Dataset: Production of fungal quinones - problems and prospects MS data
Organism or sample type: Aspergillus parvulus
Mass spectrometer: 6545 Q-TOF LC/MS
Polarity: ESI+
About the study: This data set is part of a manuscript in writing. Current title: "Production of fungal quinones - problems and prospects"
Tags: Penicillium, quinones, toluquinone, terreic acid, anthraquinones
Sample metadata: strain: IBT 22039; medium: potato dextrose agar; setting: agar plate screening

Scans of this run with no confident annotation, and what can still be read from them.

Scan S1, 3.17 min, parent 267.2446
[44.0487,25] <C2H6N+>;
[60.0431,16] <C2H6NO+>;
[70.0641,16] <C4H8N+>;
[95.0845,52] <C7H11+>;
[100.1115,26] <C6H14N+>;
[114.1270,17] <C7H16N+>;
[126.1272,27] <C8H16N+>;
[141.1025,18];
[142.1224,15] <C8H16NO+>;
[154.1467,24];
[155.1538,16] <C9H19N2+>;
[156.1377,37] <C9H18NO+>;
[168.1377,56] <C10H18NO+ loss of C6H13N>;
[194.1900,20] <C13H24N+ loss of C3H7NO>;
[197.1649,67];
[225.2325,100];
[236.2016,18];
[267.2432,40] <C16H31N2O+ precursor>
Interpretation: Likely formula C16H30N2O ([M+H]+, ion C16H31N2O+). (p = 0.81)

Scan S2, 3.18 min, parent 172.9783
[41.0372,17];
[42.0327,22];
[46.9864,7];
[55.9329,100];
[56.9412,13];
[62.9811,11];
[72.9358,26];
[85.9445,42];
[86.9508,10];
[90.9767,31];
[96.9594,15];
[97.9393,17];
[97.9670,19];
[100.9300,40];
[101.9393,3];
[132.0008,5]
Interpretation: Reads as inorganic or metal-containing ion. (p = 0.80)

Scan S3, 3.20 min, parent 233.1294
[56.0489,6] <C3H6N+>;
[118.0647,9] <C8H8N+>;
[130.0641,92] <C9H8N+>;
[132.0805,9] <C9H10N+>;
[156.0801,100] <C11H10N+ loss of C2H7NO2>;
[172.0746,4];
[173.1062,12] <C11H13N2+ loss of C2H4O2>;
[174.0902,59] <C11H12NO+ loss of C2H5NO>;
[191.1174,13] <C11H15N2O+ loss of C2H2O>;
[215.1183,36];
[233.1280,33] <C13H17N2O2+ precursor>
Interpretation: Tentatively N-acetyl-l-tryptophanol, CC(=O)NC(CO)Cc1c[nH]c2ccccc12 (C13H16N2O2, [M+H]+). Class: Indoles and derivatives. (p = 0.62).
Candidates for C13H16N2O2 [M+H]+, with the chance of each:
  62% N-acetyl-l-tryptophanol, CC(=O)NC(CO)Cc1c[nH]c2ccccc12
  38% not listed

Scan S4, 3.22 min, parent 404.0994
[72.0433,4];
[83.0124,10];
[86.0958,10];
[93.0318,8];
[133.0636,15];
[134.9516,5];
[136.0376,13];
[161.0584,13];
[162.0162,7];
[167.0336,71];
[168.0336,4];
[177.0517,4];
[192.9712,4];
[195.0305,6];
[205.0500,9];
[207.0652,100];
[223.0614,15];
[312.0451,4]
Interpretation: Small ions: 86.0958 C5H12N+, 83.0124 C4H3O2+.

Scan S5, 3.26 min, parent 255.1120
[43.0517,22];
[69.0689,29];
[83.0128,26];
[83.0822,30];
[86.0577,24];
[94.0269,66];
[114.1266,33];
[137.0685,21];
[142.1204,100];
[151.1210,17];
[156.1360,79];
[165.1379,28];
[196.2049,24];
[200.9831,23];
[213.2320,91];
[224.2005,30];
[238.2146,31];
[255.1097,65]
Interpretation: Ion formula C13H16N2NaO2+; adduct and structure open. This ion alone may not settle the call. Much of the strong signal is not assigned to this ion.

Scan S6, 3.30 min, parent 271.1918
[43.0533,93] <C3H7+>;
[71.0484,68] <C4H7O+>;
[81.0688,44] <C6H9+>;
[83.0478,50] <C5H7O+>;
[93.0680,37];
[95.0838,100] <C7H11+>;
[96.0086,42];
[105.0686,54] <C8H9+>;
[109.1011,66] <C8H13+>;
[110.0969,44];
[119.0855,33] <C9H11+>;
[121.0985,59];
[133.0993,88] <C10H13+>;
[149.0946,66] <C10H13O+>;
[153.0920,35];
[189.1643,44];
[209.0387,29];
[235.1651,58]
Interpretation: Likely formula C15H26O4 ([M+H]+, ion C15H27O4+). (p = 0.71)

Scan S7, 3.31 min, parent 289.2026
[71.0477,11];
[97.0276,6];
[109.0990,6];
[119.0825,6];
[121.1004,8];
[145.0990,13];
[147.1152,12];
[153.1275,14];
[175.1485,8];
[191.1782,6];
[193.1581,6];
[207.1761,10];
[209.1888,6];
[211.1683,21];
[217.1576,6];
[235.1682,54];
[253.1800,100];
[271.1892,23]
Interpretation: Ion formula C15H29O5+; adduct and structure open.

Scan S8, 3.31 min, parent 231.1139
[55.0174,9] <C3H3O+>;
[67.0164,5] <C4H3O+>;
[88.0376,14];
[117.0707,43];
[118.0137,6];
[128.0464,9];
[144.0794,100] <C10H10N+ loss of C3H5NO2>;
[152.9796,16];
[155.0459,7];
[159.1165,17] <C12H15+ loss of CN2O2>;
[171.0918,19];
[175.0748,4];
[216.9830,4];
[219.0242,7]
Interpretation: Tentatively COC(=O)C1Cc2c([nH]c3ccccc23)CN1 (C13H14N2O2, [M+H]+). (p = 0.61).
Candidates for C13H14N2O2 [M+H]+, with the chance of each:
  61% COC(=O)C1Cc2c([nH]c3ccccc23)CN1
  39% not listed

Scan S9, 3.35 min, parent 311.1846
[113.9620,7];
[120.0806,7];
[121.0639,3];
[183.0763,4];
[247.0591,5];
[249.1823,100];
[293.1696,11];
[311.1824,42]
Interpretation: Best ion formula, uncertain: C15H28NaO5+. This ion alone may not settle the call.

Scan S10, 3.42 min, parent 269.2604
[44.0485,28] <C2H6N+>;
[55.0529,31] <C4H7+>;
[56.0489,5] <C3H6N+>;
[60.0430,9] <C2H6NO+>;
[74.0594,13] <C3H8NO+>;
[83.0842,8] <C6H11+>;
[86.0586,9] <C4H8NO+>;
[97.1000,12] <C7H13+>;
[100.1115,10] <C6H14N+>;
[114.1266,26] <C7H16N+>;
[128.1422,37] <C8H18N+>;
[142.1216,10] <C8H16NO+>;
[156.1368,73] <C9H18NO+>;
[170.1531,61] <C10H20NO+ loss of C6H13N>;
[225.2307,5] <C14H29N2+ loss of C2H4O>;
[227.2476,100] <C14H31N2+ loss of C2H2O>;
[238.2154,45] <C15H28NO+ loss of CH5N>;
[269.2574,71] <C16H33N2O+ precursor>
Interpretation: Likely formula C16H32N2O ([M+H]+, ion C16H33N2O+). (p = 0.71)

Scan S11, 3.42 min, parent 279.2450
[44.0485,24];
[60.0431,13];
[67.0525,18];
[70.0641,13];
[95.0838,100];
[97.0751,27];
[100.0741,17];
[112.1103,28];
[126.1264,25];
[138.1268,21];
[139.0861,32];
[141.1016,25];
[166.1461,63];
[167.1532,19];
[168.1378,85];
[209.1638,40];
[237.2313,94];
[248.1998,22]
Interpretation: Ranked ion formulas (unconfirmed): C17H31N2O+ (score 0.38, explains 93%). Losses from the precursor: CH5N to 248.1998, C2H2O to 237.2313. Small ions: 70.0641 C4H8N+, 60.0431 C2H6NO+, 44.0485 C2H6N+.

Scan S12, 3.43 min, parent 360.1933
[82.0272,15] <C4H4NO+>;
[86.0956,13] <C5H12N+>;
[98.0583,16] <C5H8NO+>;
[119.0840,43] <C9H11+>;
[142.0615,14];
[147.0679,26];
[148.0744,100] <C9H10NO+>;
[175.0747,15] <C11H11O2+>;
[175.0977,15] <C11H13NO+•>;
[176.1059,27] <C11H14NO+>;
[216.1378,28] <C14H18NO+>;
[230.1163,14] <C14H16NO2+>;
[273.1598,19];
[283.1433,19] <C17H19N2O2+ loss of C2H7NO2>;
[286.1311,19];
[299.1377,29] <C17H19N2O3+ loss of C2H7NO>;
[301.1531,95] <C17H21N2O3+ loss of C2H5NO>;
[360.1891,26] <C19H26N3O4+ precursor>
Interpretation: Likely formula C19H25N3O4 ([M+H]+, ion C19H26N3O4+). This scan alone may not settle the call. (p = 0.71)

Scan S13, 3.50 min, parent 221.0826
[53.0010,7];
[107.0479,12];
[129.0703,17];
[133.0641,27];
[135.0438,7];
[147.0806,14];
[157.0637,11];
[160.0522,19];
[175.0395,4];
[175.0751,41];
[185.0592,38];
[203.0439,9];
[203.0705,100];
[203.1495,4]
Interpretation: Best ion formula, uncertain: C12H13O4+. This scan alone may not settle the call.

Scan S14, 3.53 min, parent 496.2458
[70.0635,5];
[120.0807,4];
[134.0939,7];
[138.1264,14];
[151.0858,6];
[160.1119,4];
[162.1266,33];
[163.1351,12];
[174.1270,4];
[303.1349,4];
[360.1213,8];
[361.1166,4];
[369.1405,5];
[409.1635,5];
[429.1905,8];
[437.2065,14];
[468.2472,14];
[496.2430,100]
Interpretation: Small ions: 174.1270 C12H16N+, 162.1266 C11H16N+, 160.1119 C11H14N+, 138.1264 C9H16N+, 120.0807 C8H10N+.

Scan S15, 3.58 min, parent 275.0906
[177.0423,6];
[181.0723,4];
[181.2286,4];
[239.0528,6];
[257.0778,100] <C13H14NaO4+ loss of H2O>
Interpretation: Best ion formula, uncertain: C13H16NaO5+. This ion alone may not settle the call. (p = 0.61)

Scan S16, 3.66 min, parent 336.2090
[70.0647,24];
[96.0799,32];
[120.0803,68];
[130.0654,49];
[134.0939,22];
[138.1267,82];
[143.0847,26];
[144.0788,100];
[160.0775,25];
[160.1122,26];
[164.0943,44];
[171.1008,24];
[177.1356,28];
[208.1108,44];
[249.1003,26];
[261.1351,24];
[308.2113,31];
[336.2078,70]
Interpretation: Ranked ion formulas (unconfirmed): C21H26N3O+ (score 0.61, explains 59%). The first would be C21H25N3O as [M+H]+. If C21H26N3O+: fragments: 308.2113 C20H26N3+, 261.1351 C18H17N2+, 249.1003 C16H13N2O+, 208.1108 C15H14N+, 144.0788 C10H10N+, 143.0847 C11H11+, 138.1267 C9H16N+, 120.0803 C8H10N+, 96.0799 C6H10N+, 70.0647 C4H8N+. Losses from the precursor: CO to 308.2113.

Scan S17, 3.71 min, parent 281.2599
[44.0490,14] <C2H6N+>;
[70.0651,9] <C4H8N+>;
[74.0592,14] <C3H8NO+>;
[86.0578,17];
[95.0844,16] <C7H11+>;
[97.0993,19];
[128.1426,22] <C8H18N+>;
[154.1213,9] <C9H16NO+>;
[156.1383,7];
[168.1362,12] <C10H18NO+>;
[168.1617,13];
[170.1533,68] <C10H20NO+>;
[211.1797,10] <C12H23N2O+ loss of C5H10>;
[219.1139,6];
[225.0860,8];
[239.2476,100] <C15H31N2+ loss of C2H2O>;
[250.2158,51] <C16H28NO+ loss of CH5N>;
[281.2573,35] <C17H33N2O+ precursor>
Interpretation: Best ion formula, uncertain: C17H33N2O+. (p = 0.81)

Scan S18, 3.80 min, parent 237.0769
[45.0540,4];
[55.0529,38] <C4H7+>;
[68.9959,13] <C3HO2+>;
[87.0410,12];
[102.0439,10];
[107.0475,6] <C7H7O+>;
[121.0275,100] <C7H5O2+>;
[121.9355,9];
[149.9066,12];
[170.0669,15];
[170.0822,3];
[173.0593,4];
[189.0296,4]
Interpretation: Best ion formula, uncertain: C12H13O5+. (p = 0.59)

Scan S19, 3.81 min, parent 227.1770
[69.0706,5];
[81.0690,1] <C6H9+>;
[84.0424,26];
[84.0806,8] <C5H10N+>;
[86.0957,22] <C5H12N+>;
[109.0996,20] <C8H13+>;
[126.0885,4];
[182.1521,23] <C11H20NO+ loss of CH3NO>;
[199.1809,20];
[210.0996,5];
[227.1750,100] <C12H23N2O2+ precursor>
Interpretation: Best ion formula, uncertain: C12H23N2O2+. Class: Carboxylic acids and derivatives. (p = 0.85).
Candidates, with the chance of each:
  22% Cyclo-(Leu-Ile), CCC(C)C1N=C(O)C(CC(C)C)N=C1O as [M+H]+
  19% Leucylleucine, CC(C)CC(N)C(=O)NC(CC(C)C)C(=O)O as [M+H-H2O]+
  12% Cyclo(L-leucyl-leucyl), CC(C)CC1NC(=O)C(CC(C)C)NC1=O as [M+H]+
  11% H-Ile-Leu-OH, CCC(C)C(N)C(=O)NC(CC(C)C)C(=O)O as [M+H-H2O]+
  36% not listed

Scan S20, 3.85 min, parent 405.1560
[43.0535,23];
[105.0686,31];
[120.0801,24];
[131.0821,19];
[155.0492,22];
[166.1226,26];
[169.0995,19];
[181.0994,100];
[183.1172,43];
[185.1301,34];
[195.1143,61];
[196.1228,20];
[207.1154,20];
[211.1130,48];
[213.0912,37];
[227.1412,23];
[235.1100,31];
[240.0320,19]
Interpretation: Small ions: 169.0995 C13H13+, 120.0801 C8H10N+, 105.0686 C8H9+, 43.0535 C3H7+.

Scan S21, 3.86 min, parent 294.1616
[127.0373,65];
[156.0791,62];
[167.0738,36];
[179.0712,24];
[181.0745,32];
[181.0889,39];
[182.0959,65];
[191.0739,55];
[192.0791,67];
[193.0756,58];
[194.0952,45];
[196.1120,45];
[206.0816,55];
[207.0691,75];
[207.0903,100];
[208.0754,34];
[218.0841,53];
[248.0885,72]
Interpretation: Ion formula C18H20N3O+; adduct and structure open. Possibly formed in the source.

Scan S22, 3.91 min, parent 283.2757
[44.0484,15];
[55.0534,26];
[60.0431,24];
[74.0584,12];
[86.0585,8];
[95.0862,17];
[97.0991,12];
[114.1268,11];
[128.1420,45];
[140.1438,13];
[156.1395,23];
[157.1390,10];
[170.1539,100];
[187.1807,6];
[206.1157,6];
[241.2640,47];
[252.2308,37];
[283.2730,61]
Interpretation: Best ion formula, uncertain: C17H35N2O+. This scan alone may not settle the call.

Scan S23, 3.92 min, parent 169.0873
[43.0537,61] <C3H7+>;
[57.0684,61];
[67.0537,38] <C5H7+>;
[69.0679,5];
[79.0527,100] <C6H7+ loss of C3H6O3>;
[80.0605,63];
[81.0689,84] <C6H9+ loss of C3H4O3>;
[85.0276,30] <C4H5O2+ loss of C5H8O>;
[97.0101,41];
[97.0305,5];
[97.0612,26];
[109.0988,42]
Interpretation: Ion formula C9H13O3+; adduct and structure open. This scan alone may not settle the call. (p = 0.95)

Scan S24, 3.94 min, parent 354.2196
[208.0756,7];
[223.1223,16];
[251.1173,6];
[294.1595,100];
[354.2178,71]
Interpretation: Ranked ion formulas (unconfirmed): C21H28N3O2+ (score 0.83, explains 79%). The first would be C21H27N3O2 as [M+H]+. If C21H28N3O2+: main product ions: 251.1173 C16H15N2O+, 223.1223 C15H15N2+.

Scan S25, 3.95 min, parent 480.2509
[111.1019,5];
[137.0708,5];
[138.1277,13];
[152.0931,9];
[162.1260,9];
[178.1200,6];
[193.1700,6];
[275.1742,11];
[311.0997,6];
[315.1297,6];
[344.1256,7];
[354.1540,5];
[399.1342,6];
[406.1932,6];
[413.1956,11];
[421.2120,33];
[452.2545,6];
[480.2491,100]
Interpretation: Small ions: 162.1260 C11H16N+.
